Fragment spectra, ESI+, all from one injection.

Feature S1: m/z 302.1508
peak 70.0660 I=100.0 C4H8N+
peak 102.0920 I=40.1 C5H12NO+
peak 123.1174 I=10.7 C9H15+ (loss of C7H5N3O3)
peak 188.0711 I=8.9 C11H10NO2+ (loss of C5H10N2O)
peak 205.0977 I=8.4 C11H13N2O2+ (loss of C5H7NO)
peak 302.1505 I=25.7 C16H20N3O3+ precursor
Identity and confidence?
[M+H]+ of C16H19N3O3; a weak lead is prolyltryptophan, O=C(O)C(Cc1c[nH]c2ccccc12)NC(=O)C1CCCN1 or something close to it. (p = 0.52). Eluted at 0.8 min.
Structure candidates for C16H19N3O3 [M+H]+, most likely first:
prolyltryptophan, O=C(O)C(Cc1c[nH]c2ccccc12)NC(=O)C1CCCN1 0.41
none of these 0.59

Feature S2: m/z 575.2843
peak 70.0660 I=100.0 C4H8N+
peak 98.0609 I=4.5 C5H8NO+
peak 120.0813 I=25.1 C8H10N+
peak 126.0554 I=3.6
peak 198.1239 I=3.2
peak 216.0989 I=3.1
peak 217.0825 I=3.7
peak 217.1342 I=37.7 C13H17N2O+
peak 226.1192 I=22.9 C10H16N3O3+
peak 245.1288 I=23.3 C14H17N2O2+
peak 331.1620 I=28.0 C13H23N4O6+
peak 428.2155 I=30.3 C18H30N5O7+ (loss of C9H9NO)
peak 447.2600 I=3.8
peak 575.2805 I=24.4 C27H39N6O8+ precursor
Which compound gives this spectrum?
Likely NC(=O)CCC(NC(=O)C1CCCN1C(=O)C1CCCN1C(=O)C(N)Cc1ccccc1)C(=O)NC(CO)C(=O)O or a close isomer (C27H38N6O8, [M+H]+). (p = 0.73). Eluted at 0.9 min.
Structure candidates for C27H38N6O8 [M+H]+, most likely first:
NC(=O)CCC(NC(=O)C1CCCN1C(=O)C1CCCN1C(=O)C(N)Cc1ccccc1)C(=O)NC(CO)C(=O)O 0.73
none of these 0.27

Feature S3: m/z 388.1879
peak 70.0660 I=51.3 C4H8N+
peak 84.0816 I=19.6 C5H10N+
peak 86.0972 I=3.8
peak 128.0711 I=59.1 C6H10NO2+
peak 136.0760 I=10.1 C8H10NO+
peak 148.0760 I=82.8 C9H10NO+
peak 217.1341 I=100.0 C13H17N2O+ (loss of C7H9NO4)
peak 245.1289 I=45.8 C14H17N2O2+ (loss of C6H9NO3)
peak 273.1240 I=58.5 C15H17N2O3+ (loss of C5H9NO2)
peak 291.1343 I=28.8 C15H19N2O4+ (loss of C5H7NO)
peak 343.8147 I=3.0
peak 388.1884 I=20.4 C20H26N3O5+ precursor
What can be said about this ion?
Ion formula probably C20H26N3O5+. Likely class: Carboxylic acids and derivatives. (p = 0.79). Eluted at 0.9 min.

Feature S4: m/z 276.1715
peak 84.0453 I=17.3 C4H6NO+ (loss of C11H16N2O)
peak 84.0815 I=27.9 C5H10N+ (loss of C10H12N2O2)
peak 86.0971 I=3.4
peak 91.0551 I=14.4 C7H7+ (loss of C8H15N3O2)
peak 112.0764 I=3.3
peak 120.0815 I=63.2 C8H10N+ (loss of C7H12N2O2)
peak 129.1026 I=16.1 C6H13N2O+ (loss of C9H9NO)
peak 130.0657 I=3.4
peak 175.0873 I=24.7 C10H11N2O+ (loss of C5H11NO)
peak 203.0816 I=5.7 C11H11N2O2+ (loss of C4H11N)
peak 231.1134 I=33.6 C13H15N2O2+ (loss of C2H7N)
peak 231.1497 I=15.6 C14H19N2O+ (loss of CH3NO)
peak 258.1343 I=5.1
peak 259.1085 I=38.5
peak 259.1449 I=100.0 C15H19N2O2+ (loss of NH3)
peak 276.1714 I=72.1 C15H22N3O2+ precursor
What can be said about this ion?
Ion formula probably C15H22N3O2+. (p = 0.58). Eluted at 0.9 min.
Structure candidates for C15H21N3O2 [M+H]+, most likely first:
3-(4-aminobutyl)-6-benzylpiperazine-2,5-dione, NCCCCC1NC(=O)C(Cc2ccccc2)NC1=O 0.33
none of these 0.67

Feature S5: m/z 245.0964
peak 70.0660 I=89.9 C4H8N+ (loss of C6H9NO3S)
peak 71.0694 I=4.8
peak 84.0816 I=11.6 C5H10N+ (loss of C5H7NO3S)
peak 86.0972 I=100.0 C5H12N+ (loss of C5H5NO3S)
peak 98.0607 I=3.5
peak 120.0814 I=21.9 C8H10N+ (loss of C2H7NO3S)
peak 125.0716 I=5.6 C6H9N2O+ (loss of C4H8O2S)
peak 129.1027 I=6.5 C6H13N2O+ (loss of C4H4O2S)
peak 130.0868 I=3.9
peak 132.1023 I=3.6
peak 147.1131 I=8.2 C6H15N2O2+ (loss of C4H2OS)
peak 181.0977 I=66.7 C9H13N2O2+ (loss of CH4OS)
peak 217.1342 I=11.5
peak 245.0957 I=3.6 C10H17N2O3S+ precursor
Annotation?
Ion C10H17N2O3S+, likely [M+H]+ of C10H16N2O3S; structure open. This scan alone may not settle the call. (p = 0.84). Eluted at 0.9 min.
Structure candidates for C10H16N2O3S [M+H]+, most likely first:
Cyclo(L-Pro-OMet), C[S+]([O-])CCC1NC(=O)C2CCCN2C1=O 0.45
none of these 0.55

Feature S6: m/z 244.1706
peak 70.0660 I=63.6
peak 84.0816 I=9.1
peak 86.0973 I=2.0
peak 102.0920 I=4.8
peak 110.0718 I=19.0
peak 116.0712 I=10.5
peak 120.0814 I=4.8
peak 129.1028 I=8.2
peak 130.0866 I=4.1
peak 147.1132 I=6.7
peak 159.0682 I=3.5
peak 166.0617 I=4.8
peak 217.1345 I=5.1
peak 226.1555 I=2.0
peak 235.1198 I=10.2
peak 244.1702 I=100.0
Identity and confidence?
By mass alone: 120.0814 C8H10N+. Eluted at 1.0 min.

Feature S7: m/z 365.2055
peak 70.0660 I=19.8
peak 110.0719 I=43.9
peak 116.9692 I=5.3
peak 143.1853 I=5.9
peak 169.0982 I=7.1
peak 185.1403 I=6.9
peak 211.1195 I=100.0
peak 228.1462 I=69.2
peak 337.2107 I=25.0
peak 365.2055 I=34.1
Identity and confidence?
Precursor loses CO to 337.2107. By mass alone: 169.0982 C8H13N2O2+, 110.0719 C5H8N3+. Eluted at 1.0 min.

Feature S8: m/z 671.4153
peak 70.0660 I=19.9 C4H8N+
peak 120.0814 I=7.0 C8H10N+
peak 126.0556 I=5.4 C6H8NO2+
peak 217.1343 I=8.9 C13H17N2O+
peak 245.1289 I=11.2 C14H17N2O2+
peak 279.1708 I=4.5 C15H23N2O3+
peak 342.1813 I=4.9
peak 360.1924 I=5.1 C19H26N3O4+
peak 376.2231 I=8.3
peak 473.2772 I=100.0 C25H37N4O5+ (loss of C10H18N2O2)
Which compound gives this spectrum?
[M+H]+ of C35H54N6O7; a weak lead is CC(C)CC(NC(=O)C(Cc1ccccc1)NC(=O)C1CCCN1C(=O)C1CCCN1C(=O)C(NC(=O)C(N)C(C)C)C(C)C)C(=O)O or something close to it. Likely class: Polypeptides. (p = 0.59). Eluted at 1.2 min.
Structure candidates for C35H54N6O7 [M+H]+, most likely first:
CC(C)CC(NC(=O)C(Cc1ccccc1)NC(=O)C1CCCN1C(=O)C1CCCN1C(=O)C(NC(=O)C(N)C(C)C)C(C)C)C(=O)O 0.59
CCC(C)C(NC(=O)C(Cc1ccccc1)NC(=O)C1CCCN1C(=O)C1CCCN1C(=O)C(NC(=O)C(N)C(C)C)C(C)C)C(=O)O (in silico) 0.04
none of these 0.37

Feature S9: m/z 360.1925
peak 70.0660 I=100.0 C4H8N+
peak 112.0466 I=3.5
peak 116.0713 I=6.7 C5H10NO2+
peak 120.0815 I=5.3 C8H10N+
peak 126.0554 I=3.5
peak 217.1342 I=34.6 C13H17N2O+ (loss of C6H9NO3)
peak 245.1287 I=14.1 C14H17N2O2+ (loss of C5H9NO2)
peak 263.1396 I=39.8 C14H19N2O3+ (loss of C5H7NO)
peak 360.1936 I=28.8 C19H26N3O4+ precursor
Annotation?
[M+H]+ of C19H25N3O4; a weak lead is Pro-Pro-Phe, O=C(O)C(Cc1ccccc1)NC(=O)C1CCCN1C(=O)C1CCCN1 or something close to it. Likely class: Polypeptides. (p = 0.52). Eluted at 2.0 min.
Structure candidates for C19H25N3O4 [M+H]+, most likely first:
Pro-Pro-Phe, O=C(O)C(Cc1ccccc1)NC(=O)C1CCCN1C(=O)C1CCCN1 0.35
Pro-Phe-Pro, O=C(NC(Cc1ccccc1)C(=O)N1CCCC1C(=O)O)C1CCCN1 0.04
none of these 0.61

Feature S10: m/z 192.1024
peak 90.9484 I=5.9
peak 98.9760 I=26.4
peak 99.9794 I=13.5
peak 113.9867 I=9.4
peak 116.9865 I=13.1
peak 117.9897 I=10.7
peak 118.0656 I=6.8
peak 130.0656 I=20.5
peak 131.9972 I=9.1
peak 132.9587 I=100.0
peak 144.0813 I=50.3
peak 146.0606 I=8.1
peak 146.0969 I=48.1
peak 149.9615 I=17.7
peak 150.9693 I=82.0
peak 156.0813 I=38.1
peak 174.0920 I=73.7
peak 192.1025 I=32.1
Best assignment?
Ion formula probably C11H14NO2+. Eluted at 2.8 min.

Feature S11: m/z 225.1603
peak 84.0451 I=39.6 C4H6NO+ (loss of C8H15NO)
peak 86.0972 I=86.5 C5H12N+ (loss of C7H9NO2)
peak 129.0664 I=7.9 C5H9N2O2+ (loss of C7H12)
peak 132.9586 I=20.1
peak 141.0665 I=8.0 C6H9N2O2+ (loss of C6H12)
peak 141.1026 I=3.2
peak 150.9694 I=13.1
peak 161.1079 I=3.6
peak 174.9695 I=8.2
peak 179.0607 I=12.7
peak 192.9739 I=6.6
peak 197.1291 I=45.7 C10H17N2O2+ (loss of C2H4)
peak 197.1652 I=3.4
peak 207.0559 I=100.0
peak 225.1604 I=19.9 C12H21N2O2+ precursor
What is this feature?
Ion formula C12H21N2O2+; adduct and structure open. (p = 0.96). Eluted at 3.0 min.

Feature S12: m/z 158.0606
peak 70.0661 I=2.8
peak 71.0500 I=1.4
peak 85.0656 I=1.5
peak 86.0609 I=4.8
peak 87.0687 I=4.6
peak 88.0763 I=1.3
peak 98.0971 I=9.5
peak 102.0919 I=1.3
peak 130.0657 I=36.4 C9H8N+ (loss of CO)
peak 140.1073 I=4.1
peak 158.0606 I=100.0 C10H8NO+ precursor
Annotation?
Ion formula probably C10H8NO+. (p = 0.50). Eluted at 3.1 min.
Structure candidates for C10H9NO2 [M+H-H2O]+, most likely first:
Indole-3-acetic acid, O=C(O)Cc1c[nH]c2ccccc12 0.30
none of these 0.70

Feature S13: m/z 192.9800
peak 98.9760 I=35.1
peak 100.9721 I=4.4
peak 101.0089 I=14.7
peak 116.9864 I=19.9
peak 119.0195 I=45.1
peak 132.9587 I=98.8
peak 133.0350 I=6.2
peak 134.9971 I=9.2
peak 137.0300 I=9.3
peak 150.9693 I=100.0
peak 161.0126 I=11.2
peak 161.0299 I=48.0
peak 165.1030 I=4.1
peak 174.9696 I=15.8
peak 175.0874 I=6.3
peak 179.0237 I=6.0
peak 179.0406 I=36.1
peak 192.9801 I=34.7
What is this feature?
Probably not a sample metabolite as such: iron adduct ion, FeC4H9O5+. (p = 0.91). Eluted at 3.2 min.

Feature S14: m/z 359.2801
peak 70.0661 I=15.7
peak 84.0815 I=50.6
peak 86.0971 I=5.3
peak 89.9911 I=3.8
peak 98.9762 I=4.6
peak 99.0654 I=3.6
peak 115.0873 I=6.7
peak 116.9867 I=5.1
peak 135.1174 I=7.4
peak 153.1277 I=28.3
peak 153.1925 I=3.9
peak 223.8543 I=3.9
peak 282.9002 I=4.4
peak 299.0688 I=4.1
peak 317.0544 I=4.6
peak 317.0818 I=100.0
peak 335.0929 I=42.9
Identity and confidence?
By mass alone: 153.1277 C10H17O+, 135.1174 C10H15+, 115.0873 C5H11N2O+, 86.0971 C5H12N+, 84.0815 C5H10N+. Eluted at 3.4 min.

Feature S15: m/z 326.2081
peak 70.0660 I=100.0 C4H8N+
peak 86.0971 I=18.0 C5H12N+
peak 98.0607 I=5.3 C5H8NO+
peak 116.0712 I=12.9 C5H10NO2+
peak 126.0555 I=4.7 C6H8NO2+
peak 183.1497 I=27.2 C10H19N2O+ (loss of C6H9NO3)
peak 195.1129 I=3.6
peak 211.1447 I=23.2 C11H19N2O2+ (loss of C5H9NO2)
peak 213.1241 I=69.5 C10H17N2O3+ (loss of C6H11NO)
peak 229.1553 I=40.6 C11H21N2O3+ (loss of C5H7NO)
peak 266.0820 I=3.2
peak 284.0923 I=75.8
peak 302.1031 I=35.5
peak 326.2082 I=30.9 C16H28N3O4+ precursor
Annotation?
[M+H]+ of C16H27N3O4; a weak lead is Ile-Pro-Pro, CCC(C)C(N)C(=O)N1CCCC1C(=O)N1CCCC1C(=O)O or something close to it. Likely class: Polypeptides. (p = 0.53). Eluted at 3.7 min.
Structure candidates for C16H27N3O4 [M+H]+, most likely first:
Ile-Pro-Pro, CCC(C)C(N)C(=O)N1CCCC1C(=O)N1CCCC1C(=O)O 0.53
Leu-Pro-Pro, CC(C)CC(N)C(=O)N1CCCC1C(=O)N1CCCC1C(=O)O 0.13
none of these 0.34

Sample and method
Sample origin: Bacillus amyloliquefaciens
MS platform: Q Exactive
Preparation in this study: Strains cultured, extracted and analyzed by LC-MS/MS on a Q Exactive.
Strain: GZYCT-4
Title: Tiny Earth JGI strains Batch 1
Repository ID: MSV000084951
